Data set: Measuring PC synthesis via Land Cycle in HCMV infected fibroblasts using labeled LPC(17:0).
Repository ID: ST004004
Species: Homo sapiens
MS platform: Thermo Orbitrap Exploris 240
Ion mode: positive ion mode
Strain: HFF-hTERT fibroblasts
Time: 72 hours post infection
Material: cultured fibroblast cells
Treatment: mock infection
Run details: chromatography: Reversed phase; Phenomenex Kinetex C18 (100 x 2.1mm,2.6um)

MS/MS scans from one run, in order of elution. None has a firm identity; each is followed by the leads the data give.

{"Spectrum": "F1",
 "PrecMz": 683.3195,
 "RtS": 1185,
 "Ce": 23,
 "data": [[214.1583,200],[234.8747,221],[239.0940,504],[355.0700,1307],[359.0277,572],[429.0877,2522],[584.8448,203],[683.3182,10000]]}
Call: Likely siloxane background ion. Confidence 0.95.

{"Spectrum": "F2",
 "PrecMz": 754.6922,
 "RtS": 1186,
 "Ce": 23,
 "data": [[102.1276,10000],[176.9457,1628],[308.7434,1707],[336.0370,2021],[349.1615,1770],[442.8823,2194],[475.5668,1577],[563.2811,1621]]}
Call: Tentative composition C46H92NO6+.

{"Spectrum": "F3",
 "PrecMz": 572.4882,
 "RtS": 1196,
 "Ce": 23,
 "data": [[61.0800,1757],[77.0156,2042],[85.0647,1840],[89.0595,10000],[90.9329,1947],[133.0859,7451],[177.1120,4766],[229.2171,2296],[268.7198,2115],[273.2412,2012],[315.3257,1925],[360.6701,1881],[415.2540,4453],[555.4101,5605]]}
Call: Tentative composition C33H66NO6+. Confidence 0.79. The spectrum may be mixed.
Annotated peaks: m/z 85.0647 C5H9O+; m/z 229.2171 C14H29O2+; m/z 315.3257 C20H43O2+

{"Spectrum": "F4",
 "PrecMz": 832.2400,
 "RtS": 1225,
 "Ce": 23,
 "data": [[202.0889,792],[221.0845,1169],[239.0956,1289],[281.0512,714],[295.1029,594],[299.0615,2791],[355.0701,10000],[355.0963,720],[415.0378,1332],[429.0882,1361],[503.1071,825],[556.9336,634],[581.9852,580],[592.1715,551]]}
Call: Likely siloxane background ion. Confidence 0.95.

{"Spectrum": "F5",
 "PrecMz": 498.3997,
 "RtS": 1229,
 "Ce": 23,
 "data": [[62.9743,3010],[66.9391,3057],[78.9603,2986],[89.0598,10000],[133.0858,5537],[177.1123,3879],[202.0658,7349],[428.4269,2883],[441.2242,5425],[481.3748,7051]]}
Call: Tentative composition C25H56NO8+. A better scan would help confirm this.

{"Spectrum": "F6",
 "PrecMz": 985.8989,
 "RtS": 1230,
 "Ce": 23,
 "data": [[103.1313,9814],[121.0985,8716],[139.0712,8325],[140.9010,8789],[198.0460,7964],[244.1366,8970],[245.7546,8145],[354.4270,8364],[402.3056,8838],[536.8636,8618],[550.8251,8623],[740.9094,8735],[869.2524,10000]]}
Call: Tentative composition C63H118NO6+. The selected precursor is its M+1 isotope peak.

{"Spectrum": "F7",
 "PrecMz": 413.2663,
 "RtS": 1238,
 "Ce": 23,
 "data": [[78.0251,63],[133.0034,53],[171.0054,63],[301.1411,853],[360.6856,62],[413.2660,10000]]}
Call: Tentatively Diisooctyl phthalate, CC(C)CCCCCOC(=O)c1ccccc1C(=O)OCCCCCC(C)C or a related isomer (C24H38O4, [M+Na]+). Likely class: Benzene and substituted derivatives. Confidence 0.65.
Annotated peaks: m/z 301.1411 C16H22NaO4+; m/z 413.2660 precursor
Ranked candidates for C24H38O4 [M+Na]+: Dioctyl Phthalate, CCCCCCCCOC(=O)c1ccccc1C(=O)OCCCCCCCC, p=30%; Diisooctyl phthalate, CC(C)CCCCCOC(=O)c1ccccc1C(=O)OCCCCCC(C)C, p=16%; CCCCCCC(C)OC(=O)c1ccccc1C(=O)OC(C)CCCCCC, p=4%; not listed, p=50%

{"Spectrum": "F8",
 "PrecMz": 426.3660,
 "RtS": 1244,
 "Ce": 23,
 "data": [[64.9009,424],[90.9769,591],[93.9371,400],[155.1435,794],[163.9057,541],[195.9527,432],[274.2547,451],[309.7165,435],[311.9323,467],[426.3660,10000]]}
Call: The ion is C26H49O4+. The selected precursor is its M+1 isotope peak.
